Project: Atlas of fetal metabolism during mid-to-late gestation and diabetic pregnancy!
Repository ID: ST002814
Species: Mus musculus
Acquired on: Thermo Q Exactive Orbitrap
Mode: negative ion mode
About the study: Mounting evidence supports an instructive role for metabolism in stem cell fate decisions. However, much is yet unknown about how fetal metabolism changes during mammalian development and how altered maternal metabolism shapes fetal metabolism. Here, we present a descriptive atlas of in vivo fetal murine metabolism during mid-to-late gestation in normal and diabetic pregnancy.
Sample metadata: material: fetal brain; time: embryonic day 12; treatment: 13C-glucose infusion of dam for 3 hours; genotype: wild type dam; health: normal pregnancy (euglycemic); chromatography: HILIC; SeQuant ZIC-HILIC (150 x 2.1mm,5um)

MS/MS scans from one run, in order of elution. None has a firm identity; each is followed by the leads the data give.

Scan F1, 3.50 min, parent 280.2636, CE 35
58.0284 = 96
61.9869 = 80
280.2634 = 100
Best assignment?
Ion formula probably C18H34NO-. This scan alone may not settle the call.

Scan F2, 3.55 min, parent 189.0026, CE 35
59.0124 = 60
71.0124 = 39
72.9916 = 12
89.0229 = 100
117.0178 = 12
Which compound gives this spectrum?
Ion formula probably C6H5O7-. This scan alone may not settle the call. Much of the strong signal is not assigned to this ion.

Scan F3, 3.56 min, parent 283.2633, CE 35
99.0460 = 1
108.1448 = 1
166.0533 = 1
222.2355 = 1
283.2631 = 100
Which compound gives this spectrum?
The ion is C18H35O2-.

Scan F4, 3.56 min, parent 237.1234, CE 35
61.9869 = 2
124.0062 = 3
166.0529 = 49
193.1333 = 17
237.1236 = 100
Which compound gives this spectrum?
Ion formula probably C12H17N2O3-. This scan alone may not settle the call.

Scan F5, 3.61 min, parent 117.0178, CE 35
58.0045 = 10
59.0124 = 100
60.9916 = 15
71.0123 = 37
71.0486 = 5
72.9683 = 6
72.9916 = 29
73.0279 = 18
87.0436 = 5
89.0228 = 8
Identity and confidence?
Losses from the precursor: CO2 to 73.0279, CH2O2 to 71.0123.

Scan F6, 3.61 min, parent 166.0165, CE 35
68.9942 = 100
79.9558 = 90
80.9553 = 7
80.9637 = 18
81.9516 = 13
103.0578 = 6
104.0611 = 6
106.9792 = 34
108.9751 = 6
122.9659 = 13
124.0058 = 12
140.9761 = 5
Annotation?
Reads as inorganic or metal-containing ion.

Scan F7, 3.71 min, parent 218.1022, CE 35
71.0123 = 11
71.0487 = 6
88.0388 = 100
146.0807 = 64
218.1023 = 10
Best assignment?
Best structure, with high confidence: pantothenic acid, CC(C)(CO)C(O)C(=O)NCCC(=O)O (C9H17NO5, [M-H]-).

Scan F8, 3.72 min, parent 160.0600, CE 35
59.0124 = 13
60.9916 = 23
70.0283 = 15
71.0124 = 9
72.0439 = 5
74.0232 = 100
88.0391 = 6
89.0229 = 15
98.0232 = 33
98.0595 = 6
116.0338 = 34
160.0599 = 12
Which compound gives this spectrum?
Likely N-acetyl-threonine, CC(=O)NC(C(=O)O)C(C)O (C6H11NO4, [M-H]-). Much of the strong signal is not assigned to this ion.

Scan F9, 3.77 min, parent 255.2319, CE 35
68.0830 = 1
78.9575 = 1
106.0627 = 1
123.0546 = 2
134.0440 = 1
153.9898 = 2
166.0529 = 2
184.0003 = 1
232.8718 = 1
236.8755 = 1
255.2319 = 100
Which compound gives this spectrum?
Ion formula probably C16H31O2-.

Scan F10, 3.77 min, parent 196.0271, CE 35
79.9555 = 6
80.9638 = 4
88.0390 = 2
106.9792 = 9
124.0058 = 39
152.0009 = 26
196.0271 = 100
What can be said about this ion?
Ion C5H10NO5S-, likely [M-H]- of C5H11NO5S; structure open.

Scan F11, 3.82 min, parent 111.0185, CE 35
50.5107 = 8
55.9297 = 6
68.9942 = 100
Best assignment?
Reads as inorganic or metal-containing ion. This scan alone may not settle the call.

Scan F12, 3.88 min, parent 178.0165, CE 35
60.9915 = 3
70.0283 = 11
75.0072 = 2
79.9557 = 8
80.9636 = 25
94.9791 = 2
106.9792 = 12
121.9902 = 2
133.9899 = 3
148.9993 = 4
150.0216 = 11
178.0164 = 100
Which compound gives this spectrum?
Ion C5H8NO4S-, likely [M-H]- of C5H9NO4S; structure open.

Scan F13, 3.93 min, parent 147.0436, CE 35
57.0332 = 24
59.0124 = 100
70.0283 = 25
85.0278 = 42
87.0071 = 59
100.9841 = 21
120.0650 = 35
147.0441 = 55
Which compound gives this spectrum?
Ion formula probably C3H8N4OP-. Possibly formed in the source.

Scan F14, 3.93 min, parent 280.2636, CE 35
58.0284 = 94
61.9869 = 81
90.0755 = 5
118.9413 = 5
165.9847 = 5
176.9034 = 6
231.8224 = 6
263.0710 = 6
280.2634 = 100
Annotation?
Ion formula probably C18H34NO-.

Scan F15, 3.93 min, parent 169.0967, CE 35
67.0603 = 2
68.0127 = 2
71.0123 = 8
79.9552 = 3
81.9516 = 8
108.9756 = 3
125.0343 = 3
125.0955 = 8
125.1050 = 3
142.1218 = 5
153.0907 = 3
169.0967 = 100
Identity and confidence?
Ion formula probably C8H13N2O2-. This spectrum alone may not be enough to confirm it.

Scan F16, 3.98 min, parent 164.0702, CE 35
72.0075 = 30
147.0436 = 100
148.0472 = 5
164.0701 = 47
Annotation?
The ion is C9H10NO2-. This scan alone may not settle the call.
